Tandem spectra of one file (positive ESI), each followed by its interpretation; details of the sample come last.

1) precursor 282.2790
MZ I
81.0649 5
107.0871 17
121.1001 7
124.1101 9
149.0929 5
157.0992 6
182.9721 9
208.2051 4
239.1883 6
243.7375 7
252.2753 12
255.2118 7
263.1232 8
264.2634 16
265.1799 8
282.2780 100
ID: Ion C18H36NO+, likely [M+H]+ of C18H35NO; structure open. RT 399 s.

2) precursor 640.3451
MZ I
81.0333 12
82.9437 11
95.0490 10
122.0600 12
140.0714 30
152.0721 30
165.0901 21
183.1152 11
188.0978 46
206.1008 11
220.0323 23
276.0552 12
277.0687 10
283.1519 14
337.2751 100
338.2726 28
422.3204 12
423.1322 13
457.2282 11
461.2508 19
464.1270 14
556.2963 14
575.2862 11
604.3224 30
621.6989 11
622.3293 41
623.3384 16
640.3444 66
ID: Tentative composition C29H55NO12P+. This scan alone may not settle the call. RT 404 s.
Assigned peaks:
m/z 81.0333 C5H5O+
m/z 95.0490 C6H7O+
m/z 122.0600 C7H8NO+
m/z 165.0901 C10H13O2+
m/z 183.1152 C14H15+
m/z 206.1008 C8H16NO5+
m/z 277.0687 C14H13O6+
m/z 283.1519 C15H23O5+
m/z 337.2751 C24H35N+•
m/z 604.3224 C29H51NO10P+ (2 H2O lost)
m/z 623.3384 C29H54NO11P+•
m/z 640.3444 C29H55NO12P+ (precursor)
Structure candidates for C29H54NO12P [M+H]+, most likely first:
Hexosyl LPE 18:2, CCCCCC=CCC=CCCCCCCCC(=O)OC(CO)COP(=O)(O)OCCNC1OC(CO)C(O)C(O)C1O 14%
CCCCCC=CCC=CCCCCCCCC(=O)OC(CO)COP(=O)(O)OCCNCC1(O)OCC(O)C(O)C1O 12%
CCCCCC=CCC=CCCCCCCCC(=O)OCC(O)COP(=O)(O)OCCNCC1(O)OCC(O)C(O)C1O 8%
something else 66%

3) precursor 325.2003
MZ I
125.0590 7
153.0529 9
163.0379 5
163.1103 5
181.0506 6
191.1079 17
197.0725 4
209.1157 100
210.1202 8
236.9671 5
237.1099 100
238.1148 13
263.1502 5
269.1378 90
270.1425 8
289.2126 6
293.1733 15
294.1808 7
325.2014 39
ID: Tentative composition C18H29O5+. This scan alone may not settle the call. RT 407 s.
Assigned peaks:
m/z 125.0590 C7H9O2+
m/z 163.0379 C9H7O3+ (C9H22O2 lost)
m/z 163.1103 C11H15O+ (C7H14O4 lost)
m/z 209.1157 C12H17O3+ (C6H12O2 lost)
m/z 269.1378 C14H21O5+ (C4H8 lost)
m/z 293.1733 C17H25O4+ (CH4O lost)
m/z 325.2014 C18H29O5+ (precursor)

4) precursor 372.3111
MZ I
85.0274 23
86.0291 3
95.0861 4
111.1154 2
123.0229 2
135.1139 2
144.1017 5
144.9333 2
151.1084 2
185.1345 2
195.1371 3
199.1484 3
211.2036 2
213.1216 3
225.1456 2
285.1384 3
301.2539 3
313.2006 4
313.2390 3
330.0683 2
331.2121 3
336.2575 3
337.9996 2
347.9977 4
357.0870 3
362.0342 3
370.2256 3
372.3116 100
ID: Composition C21H42NO4+; not identified further. RT 407 s.

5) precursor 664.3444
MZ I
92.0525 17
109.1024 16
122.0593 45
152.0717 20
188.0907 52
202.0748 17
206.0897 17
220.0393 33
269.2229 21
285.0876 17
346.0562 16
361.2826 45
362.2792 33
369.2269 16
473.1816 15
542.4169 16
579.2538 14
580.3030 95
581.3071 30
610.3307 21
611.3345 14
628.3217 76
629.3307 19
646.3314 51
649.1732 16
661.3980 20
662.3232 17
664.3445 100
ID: Tentative composition C31H55NO12P+. This scan alone may not settle the call. RT 407 s.
Assigned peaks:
m/z 122.0593 C7H8NO+
m/z 188.0907 C8H14NO4+
m/z 285.0876 C13H18O5P+
m/z 346.0562 C16H12NO8+
m/z 362.2792 C19H41NO3P+
m/z 369.2269 C20H33O6+
m/z 579.2538 C26H44O12P+ (C5H11N lost)
m/z 580.3030 C30H47NO8P+ (CH8O4 lost)
m/z 610.3307 C28H53NO11P+ (C3H2O lost)
m/z 628.3217 C31H51NO10P+ (2 H2O lost)
m/z 629.3307 C31H52NO10P+•
m/z 646.3314 C31H53NO11P+ (H2O lost)
m/z 664.3445 C31H55NO12P+ (precursor)

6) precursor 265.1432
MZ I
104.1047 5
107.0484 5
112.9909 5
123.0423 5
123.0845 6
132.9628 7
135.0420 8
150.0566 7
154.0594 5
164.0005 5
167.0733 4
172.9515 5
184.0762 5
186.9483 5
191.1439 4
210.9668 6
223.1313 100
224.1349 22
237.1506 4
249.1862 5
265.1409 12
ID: Tentative composition C15H21O4+. This scan alone may not settle the call. RT 409 s.
Assigned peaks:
m/z 107.0484 C7H7O+ (C8H14O3 lost)
m/z 223.1313 C13H19O3+ (C2H2O lost)
m/z 265.1409 C15H21O4+ (precursor)

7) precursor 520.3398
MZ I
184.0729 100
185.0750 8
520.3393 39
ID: Ion C26H51NO7P+, likely [M+H]+ of C26H50NO7P; structure open. RT 410 s.
Assigned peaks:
m/z 184.0729 C5H15NO4P+
m/z 520.3393 C26H51NO7P+ (precursor)

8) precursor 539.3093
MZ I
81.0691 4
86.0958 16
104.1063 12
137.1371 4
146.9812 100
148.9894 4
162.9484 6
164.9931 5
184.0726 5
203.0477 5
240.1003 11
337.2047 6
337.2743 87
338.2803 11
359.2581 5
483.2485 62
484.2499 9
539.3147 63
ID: Small ions: 104.1063 C5H14NO+, 86.0958 C5H12N+. Formula: undetermined. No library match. RT 412 s.

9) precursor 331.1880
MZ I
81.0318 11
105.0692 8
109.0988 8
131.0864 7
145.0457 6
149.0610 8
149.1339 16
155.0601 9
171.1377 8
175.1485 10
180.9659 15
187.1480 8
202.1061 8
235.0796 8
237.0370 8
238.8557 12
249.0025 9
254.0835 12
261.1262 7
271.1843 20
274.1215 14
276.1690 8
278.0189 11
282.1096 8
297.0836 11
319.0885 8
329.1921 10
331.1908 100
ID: Small ions: 171.1377 C10H19O2+, 105.0692 C8H9+. Formula: undetermined. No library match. RT 415 s.

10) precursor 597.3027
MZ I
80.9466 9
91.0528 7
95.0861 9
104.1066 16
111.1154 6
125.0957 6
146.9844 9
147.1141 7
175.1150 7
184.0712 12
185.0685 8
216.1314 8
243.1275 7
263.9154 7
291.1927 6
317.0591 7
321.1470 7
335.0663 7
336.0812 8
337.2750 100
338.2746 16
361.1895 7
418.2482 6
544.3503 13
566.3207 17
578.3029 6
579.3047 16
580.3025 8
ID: Composition C27H50O12P+; not identified further. This scan alone may not settle the call. RT 415 s.

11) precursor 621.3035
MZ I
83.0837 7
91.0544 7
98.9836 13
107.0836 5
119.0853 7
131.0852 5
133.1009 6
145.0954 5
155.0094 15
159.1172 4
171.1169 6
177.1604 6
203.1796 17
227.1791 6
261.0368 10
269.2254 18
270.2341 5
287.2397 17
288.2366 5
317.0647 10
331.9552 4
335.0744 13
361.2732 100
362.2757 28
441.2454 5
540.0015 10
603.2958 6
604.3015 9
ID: Likely the lipid LPI 20:4 (C29H49O12P, [M+H]+). RT 417 s.
Assigned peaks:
m/z 91.0544 C7H7+
m/z 98.9836 H4O4P+
m/z 119.0853 C9H11+
m/z 131.0852 C10H11+
m/z 133.1009 C10H13+
m/z 155.0094 C3H8O5P+
m/z 159.1172 C12H15+
m/z 171.1169 C13H15+
m/z 203.1796 C15H23+
m/z 227.1791 C17H23+
m/z 261.0368 C6H14O9P+
m/z 269.2254 C20H29+
m/z 317.0647 C16H13O7+
m/z 335.0744 C16H15O8+
m/z 361.2732 C23H37O3+
m/z 441.2454 C23H37O8+ (C6H13O4P lost)

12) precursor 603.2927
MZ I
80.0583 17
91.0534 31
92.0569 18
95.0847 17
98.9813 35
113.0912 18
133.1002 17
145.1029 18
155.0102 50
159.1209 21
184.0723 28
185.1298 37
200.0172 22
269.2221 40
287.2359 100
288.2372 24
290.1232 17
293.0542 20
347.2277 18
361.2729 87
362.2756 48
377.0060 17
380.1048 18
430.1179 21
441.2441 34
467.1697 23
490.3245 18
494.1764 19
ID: Tentative composition C34H44NaO8+. This scan alone may not settle the call. RT 417 s.

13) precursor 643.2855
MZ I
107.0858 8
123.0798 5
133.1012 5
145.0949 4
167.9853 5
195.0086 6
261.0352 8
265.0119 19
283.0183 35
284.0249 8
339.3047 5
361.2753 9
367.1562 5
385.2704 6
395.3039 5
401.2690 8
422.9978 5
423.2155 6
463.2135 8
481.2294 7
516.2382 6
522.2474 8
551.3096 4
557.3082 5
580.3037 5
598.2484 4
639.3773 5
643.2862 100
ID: A weak lead: LPI 20:4, C29H49O12P, [M+Na]+. RT 417 s.
Assigned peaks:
m/z 107.0858 C8H11+
m/z 123.0798 C8H11O+
m/z 133.1012 C10H13+
m/z 283.0183 C6H13NaO9P+
m/z 339.3047 C25H39+
m/z 401.2690 C25H37O4+
m/z 423.2155 C26H31O5+
m/z 481.2294 C23H39NaO7P+ (C6H10O5 lost)
m/z 598.2484 C27H44NaO11P+•
m/z 643.2862 C29H49NaO12P+ (precursor)

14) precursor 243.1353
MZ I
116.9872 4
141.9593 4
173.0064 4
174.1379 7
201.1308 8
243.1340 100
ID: Tentative composition C14H20NaO2+. RT 418 s.

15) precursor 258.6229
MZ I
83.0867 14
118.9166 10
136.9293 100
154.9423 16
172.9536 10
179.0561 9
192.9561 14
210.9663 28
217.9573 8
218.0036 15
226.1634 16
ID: Reads as inorganic or metal-containing ion. RT 418 s.

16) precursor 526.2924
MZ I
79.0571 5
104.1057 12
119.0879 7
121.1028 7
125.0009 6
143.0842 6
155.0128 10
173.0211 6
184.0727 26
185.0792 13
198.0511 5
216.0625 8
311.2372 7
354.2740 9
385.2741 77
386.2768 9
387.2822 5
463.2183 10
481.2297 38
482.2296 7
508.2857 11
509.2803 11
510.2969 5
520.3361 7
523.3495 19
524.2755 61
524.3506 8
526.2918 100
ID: Composition C27H45NO7P+; not identified further. RT 419 s.

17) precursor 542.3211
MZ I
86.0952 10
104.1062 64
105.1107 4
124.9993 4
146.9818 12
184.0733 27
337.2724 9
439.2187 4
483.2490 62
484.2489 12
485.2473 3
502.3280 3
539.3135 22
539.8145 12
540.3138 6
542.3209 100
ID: Likely the lipid LPC 18:2 (C26H50NO7P, [M+Na]+). RT 419 s.
Assigned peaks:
m/z 86.0952 C5H12N+
m/z 104.1062 C5H14NO+
m/z 146.9818 C2H5NaO4P+
m/z 337.2724 C21H37O3+
m/z 439.2187 C21H37NaO6P+ (C5H13NO lost)
m/z 502.3280 C26H49NO6P+ (HNaO lost)

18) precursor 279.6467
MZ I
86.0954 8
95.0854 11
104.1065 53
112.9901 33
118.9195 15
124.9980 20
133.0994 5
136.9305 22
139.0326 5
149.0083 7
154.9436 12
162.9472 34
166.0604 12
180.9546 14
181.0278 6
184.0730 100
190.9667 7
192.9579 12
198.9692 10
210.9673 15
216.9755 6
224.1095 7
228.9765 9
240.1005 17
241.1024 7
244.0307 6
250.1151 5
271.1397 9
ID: Formula: undetermined. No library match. RT 421 s.

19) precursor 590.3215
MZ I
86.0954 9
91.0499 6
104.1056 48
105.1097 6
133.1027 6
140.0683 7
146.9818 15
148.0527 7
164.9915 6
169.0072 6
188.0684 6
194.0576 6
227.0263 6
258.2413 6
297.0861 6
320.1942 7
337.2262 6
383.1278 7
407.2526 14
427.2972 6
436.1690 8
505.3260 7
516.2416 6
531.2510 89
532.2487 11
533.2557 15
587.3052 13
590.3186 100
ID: Tentative composition C30H50NNaO7P+. RT 424 s.

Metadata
Species: Homo sapiens
MS platform: maXis 4G
Study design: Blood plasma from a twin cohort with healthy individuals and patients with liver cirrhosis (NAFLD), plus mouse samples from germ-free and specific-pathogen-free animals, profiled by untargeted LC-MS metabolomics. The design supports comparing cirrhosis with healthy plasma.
Preparation in this study: Plasma extracted with the blood plasma SOP; analysed by untargeted LC-MS/MS on a maXis 4G QTOF.
Clinical group: liver cirrhosis
Material: blood plasma
Dataset: Nobel twin study blood plasma
Repository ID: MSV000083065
